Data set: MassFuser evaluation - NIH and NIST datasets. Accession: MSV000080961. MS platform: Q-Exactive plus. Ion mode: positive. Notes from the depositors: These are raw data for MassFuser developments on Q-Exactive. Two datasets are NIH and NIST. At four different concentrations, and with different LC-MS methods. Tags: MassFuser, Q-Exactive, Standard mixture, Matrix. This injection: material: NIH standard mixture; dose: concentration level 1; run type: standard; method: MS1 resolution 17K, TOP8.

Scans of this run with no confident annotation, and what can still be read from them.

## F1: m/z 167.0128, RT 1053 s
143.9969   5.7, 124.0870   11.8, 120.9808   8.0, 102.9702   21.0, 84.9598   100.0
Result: Reads as inorganic or metal-containing ion. Estimated probability 0.80.

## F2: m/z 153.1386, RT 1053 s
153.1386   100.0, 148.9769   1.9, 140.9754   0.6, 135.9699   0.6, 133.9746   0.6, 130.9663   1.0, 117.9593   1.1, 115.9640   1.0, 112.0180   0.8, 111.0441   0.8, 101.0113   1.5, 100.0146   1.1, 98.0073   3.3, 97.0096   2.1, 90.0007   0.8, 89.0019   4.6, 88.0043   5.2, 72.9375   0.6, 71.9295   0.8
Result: Best ion formula, uncertain: C9H17N2+. Another ion of the same compound would help confirm this.

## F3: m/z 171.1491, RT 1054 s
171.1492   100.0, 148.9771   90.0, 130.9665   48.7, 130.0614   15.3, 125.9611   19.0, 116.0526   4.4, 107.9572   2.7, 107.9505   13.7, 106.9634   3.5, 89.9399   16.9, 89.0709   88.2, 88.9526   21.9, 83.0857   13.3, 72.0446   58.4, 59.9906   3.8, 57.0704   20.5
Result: Best ion formula, uncertain: C9H19N2O+.

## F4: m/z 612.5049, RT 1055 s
377.2658   13.1, 177.1123   14.9, 133.0859   37.9, 117.0910   4.9 (C6H13O2+), 99.1169   4.0 (C7H15+), 97.1011   5.6 (C7H13+), 89.0597   100.0, 87.0440   3.7, 85.1014   17.9 (C6H13+), 73.0651   6.8 (C4H9O+), 71.0858   26.8 (C5H11+), 57.0704   23.1 (C4H9+)
Result: [M+NH4]+ of C32H66O9; a weak lead is CCCCCCCCCCCCOCCOCCOCCOCCOCCOCCOCCOCCOCCCC or something close to it. Class: Organooxygen compounds. Estimated probability 0.64.
Candidates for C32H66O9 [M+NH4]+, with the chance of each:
  CCCCCCCCCCCCOCCOCCOCCOCCOCCOCCOCCOCCOCCCC, p=64%
  CCCCCCCCCCCCCCCCOCCOCCOCCOCCOCCOCCOCCOCCO, p=4%
  not listed, p=32%

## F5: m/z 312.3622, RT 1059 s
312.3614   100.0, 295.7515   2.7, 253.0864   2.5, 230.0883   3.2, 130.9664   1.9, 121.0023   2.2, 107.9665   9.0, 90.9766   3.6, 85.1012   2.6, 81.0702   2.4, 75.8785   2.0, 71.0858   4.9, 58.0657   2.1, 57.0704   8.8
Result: Fragments with one fitting formula: 85.1012 C6H13+, 81.0702 C6H9+, 71.0858 C5H11+, 58.0657 C3H8N+, 57.0704 C4H9+.

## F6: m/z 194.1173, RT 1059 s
194.1175   100.0 (C11H16NO2+ (precursor)), 148.9769   1.7, 136.0476   2.4, 135.0441   54.3 (C8H7O2+ (C3H9N lost)), 107.0491   2.5 (C7H7O+ (C4H9NO lost)), 89.0597   1.7, 58.0656   16.9 (C3H8N+)
Result: Tentatively (4-carboxyphenyl)methyl-trimethylazanium, C[N+](C)(C)Cc1ccc(C(=O)O)cc1 (C11H16NO2, [M]+). Estimated probability 0.58.
Candidates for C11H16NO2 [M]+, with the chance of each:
  (4-carboxyphenyl)methyl-trimethylazanium, C[N+](C)(C)Cc1ccc(C(=O)O)cc1, p=58%
  (3-carboxyphenyl)methyl-trimethylazanium, C[N+](C)(C)Cc1cccc(C(=O)O)c1, p=6%
  not listed, p=36%

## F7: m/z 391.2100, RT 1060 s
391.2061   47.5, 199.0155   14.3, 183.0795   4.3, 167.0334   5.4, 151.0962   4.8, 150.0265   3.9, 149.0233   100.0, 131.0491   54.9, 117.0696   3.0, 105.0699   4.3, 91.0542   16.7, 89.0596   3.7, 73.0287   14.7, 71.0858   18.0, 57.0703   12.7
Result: Fragments with one fitting formula: 91.0542 C7H7+, 73.0287 C3H5O2+, 71.0858 C5H11+, 57.0703 C4H9+. Candidate ion formulas, none certain: C20H32NaO6+ (89% of fragment height). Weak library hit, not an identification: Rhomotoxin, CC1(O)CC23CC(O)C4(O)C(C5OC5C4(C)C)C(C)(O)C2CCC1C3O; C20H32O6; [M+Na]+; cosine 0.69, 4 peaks.

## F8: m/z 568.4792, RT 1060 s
551.4521   5.0 (C30H63O8+ (NH3 lost)), 447.3445   4.9, 177.1123   13.4, 133.0859   50.4, 97.1014   5.4 (C7H13+), 89.0597   100.0, 85.1012   23.4 (C6H13+), 83.0856   6.4 (C6H11+), 73.0651   5.0 (C4H9O+), 71.0858   29.8 (C5H11+), 69.0703   6.1 (C5H9+), 57.0703   26.7 (C4H9+)
Result: [M+NH4]+ of C30H62O8; a weak lead is CCCCCCCCCCCCCCCCOCCOCCOCCOCCOCCOCCOCCO or something close to it. Class: Organooxygen compounds. Estimated probability 0.66.
Candidates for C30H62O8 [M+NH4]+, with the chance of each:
  CCCCCCCCCCCCCCCCOCCOCCOCCOCCOCCOCCOCCO, p=66%
  not listed, p=34%

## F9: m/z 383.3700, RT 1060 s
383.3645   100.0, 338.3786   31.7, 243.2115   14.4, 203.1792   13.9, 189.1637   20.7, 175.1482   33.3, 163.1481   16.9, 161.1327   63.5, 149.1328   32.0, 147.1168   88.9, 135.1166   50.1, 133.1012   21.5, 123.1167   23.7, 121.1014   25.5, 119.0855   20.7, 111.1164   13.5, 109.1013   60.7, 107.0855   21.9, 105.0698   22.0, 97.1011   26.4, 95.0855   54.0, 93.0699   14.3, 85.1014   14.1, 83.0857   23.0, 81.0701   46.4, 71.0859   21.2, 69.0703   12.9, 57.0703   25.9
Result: Fragments with one fitting formula: 163.1481 C12H19+, 161.1327 C12H17+, 149.1328 C11H17+, 147.1168 C11H15+, 135.1166 C10H15+, 133.1012 C10H13+, 123.1167 C9H15+, 121.1014 C9H13+, 119.0855 C9H11+, 111.1164 C8H15+, 109.1013 C8H13+, 107.0855 C8H11+, 105.0698 C8H9+, 97.1011 C7H13+, 95.0855 C7H11+, 93.0699 C7H9+, 85.1014 C6H13+, 83.0857 C6H11+, 81.0701 C6H9+, 71.0859 C5H11+, 69.0703 C5H9+, 57.0703 C4H9+. Candidate ion formulas, none certain: C25H51S+ (95% of fragment height).

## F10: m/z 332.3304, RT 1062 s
332.3310   100.0 (C23H42N+ (precursor)), 265.7438   3.8, 257.8613   4.1, 240.2687   31.7 (C16H34N+ (C7H8 lost)), 187.2189   3.8, 184.8891   4.4, 184.8196   4.3, 149.0604   7.4, 128.9535   4.4, 91.0543   65.2 (C7H7+), 73.0837   3.6, 63.9697   3.1, 58.0658   19.8 (C3H8N+)
Result: [M]+ of C23H42N; probably Benzyl-dimethyl-tetradecylammonium, CCCCCCCCCCCCCC[N+](C)(C)Cc1ccccc1 or a near isomer. Class: Benzene and substituted derivatives. This scan alone may not settle the call. Estimated probability 0.78.
Candidates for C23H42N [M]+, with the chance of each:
  Benzyl-dimethyl-tetradecylammonium, CCCCCCCCCCCCCC[N+](C)(C)Cc1ccccc1, p=78%
  not listed, p=22%

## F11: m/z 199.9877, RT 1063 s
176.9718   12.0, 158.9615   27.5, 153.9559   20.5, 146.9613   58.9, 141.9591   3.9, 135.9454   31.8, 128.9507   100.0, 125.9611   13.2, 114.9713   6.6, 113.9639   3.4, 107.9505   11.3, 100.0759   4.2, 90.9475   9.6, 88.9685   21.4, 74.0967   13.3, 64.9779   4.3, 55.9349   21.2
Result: Reads as inorganic or metal-containing ion. Estimated probability 0.80.

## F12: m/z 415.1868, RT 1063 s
415.1881   43.9 (C18H36N2NaOS3+ (precursor)), 172.1155   76.3 (C9H18NS+), 135.0807   3.6, 120.0891   3.1, 119.0856   100.0 (C9H11+), 116.0529   85.6 (C5H10NS+), 90.9769   3.2, 80.9482   4.7, 59.9907   20.7 (CH2NS+), 57.0703   39.1 (C4H9+)
Result: Best ion formula, uncertain: C18H36N2NaOS3+. Another ion of the same compound would help confirm this. Estimated probability 0.63.

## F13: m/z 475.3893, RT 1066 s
430.3319   10.6 (C27H44NO3+ (C2H7N lost)), 370.3113   3.4, 181.1053   5.8, 180.1019   100.0 (C10H14NO2+), 163.0753   3.5, 120.0808   83.5 (C8H10N+)
Result: Tentatively the lipid FA 20:1 amide of phenylalanine (C29H47NO3, [M+NH4]+). Estimated probability 0.65.

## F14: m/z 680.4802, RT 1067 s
663.4501   7.7 (C42H64O4P+ (NH3 lost)), 659.6802   7.6, 608.3942   9.7, 607.3878   45.9 (C38H56O4P+ (C4H11N lost)), 551.3274   34.5 (C34H48O4P+), 516.6251   6.8, 496.2696   26.8, 495.2669   100.0 (C30H40O4P+), 439.2038   60.2 (C26H32O4P+), 439.0972   6.6, 429.7210   7.4, 405.0033   7.7, 389.2351   6.0, 383.1420   51.4 (C22H24O4P+), 327.0789   8.3, 258.3259   7.3, 230.2310   7.4, 132.0837   6.6, 72.9621   5.5, 57.0704   13.2 (C4H9+ (piece *C(C)(C)C)), 54.9986   7.0
Result: Likely Tris(2,4-di-tert-butylphenyl)phosphate, CC(C)(C)c1ccc(OP(=O)(Oc2ccc(C(C)(C)C)cc2C(C)(C)C)Oc2ccc(C(C)(C)C)cc2C(C)(C)C)c(C(C)(C)C)c1 (C42H63O4P, [M+NH4]+). Class: Organic phosphoric acids and derivatives. Estimated probability 0.83.
Candidates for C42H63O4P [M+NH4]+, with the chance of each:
  Tris(2,4-di-tert-butylphenyl)phosphate, CC(C)(C)c1ccc(OP(=O)(Oc2ccc(C(C)(C)C)cc2C(C)(C)C)Oc2ccc(C(C)(C)C)cc2C(C)(C)C)c(C(C)(C)C)c1, p=83%
  not listed, p=17%

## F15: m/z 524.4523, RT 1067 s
507.4253   8.3 (C28H59O7+ (NH3 lost)), 447.3459   5.6, 283.1750   11.8 (C12H27O7+), 184.8892   5.3, 177.1125   10.7, 133.0860   43.0, 97.1013   3.8, 89.0597   100.0, 85.1012   19.5 (C6H13+), 73.0652   6.5 (C4H9O+), 71.0858   21.3 (C5H11+), 57.0704   23.1 (C4H9+)
Result: [M+NH4]+ of C28H58O7; a weak lead is CCCCCCCCCCCCCCCCOCCOCCOCCOCCOCCOCCO or something close to it. Class: Organooxygen compounds. Estimated probability 0.66.
Candidates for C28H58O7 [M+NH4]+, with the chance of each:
  CCCCCCCCCCCCCCCCOCCOCCOCCOCCOCCOCCO, p=66%
  not listed, p=34%

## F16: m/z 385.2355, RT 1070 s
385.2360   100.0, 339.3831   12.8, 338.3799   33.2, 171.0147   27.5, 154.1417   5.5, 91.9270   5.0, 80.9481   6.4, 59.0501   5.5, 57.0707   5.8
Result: Ion formula C22H34NaO4+; adduct and structure open. Another ion of the same compound would help confirm this.

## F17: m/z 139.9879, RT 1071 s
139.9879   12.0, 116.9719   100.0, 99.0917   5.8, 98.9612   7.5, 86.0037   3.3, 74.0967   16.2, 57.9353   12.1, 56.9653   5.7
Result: Probably not a sample metabolite as such: nickel adduct ion, NiC4H6N2+. Estimated probability 0.60.

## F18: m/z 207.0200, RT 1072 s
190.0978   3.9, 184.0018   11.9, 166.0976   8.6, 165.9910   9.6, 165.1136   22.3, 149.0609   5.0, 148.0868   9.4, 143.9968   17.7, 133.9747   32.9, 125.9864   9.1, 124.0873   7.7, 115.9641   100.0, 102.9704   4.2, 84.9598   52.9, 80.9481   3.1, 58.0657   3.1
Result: Reads as inorganic or metal-containing ion. Estimated probability 0.80.

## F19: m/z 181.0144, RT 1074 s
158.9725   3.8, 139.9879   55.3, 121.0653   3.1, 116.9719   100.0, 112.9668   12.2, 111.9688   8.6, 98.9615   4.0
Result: Reads as inorganic or metal-containing ion. Estimated probability 0.80.
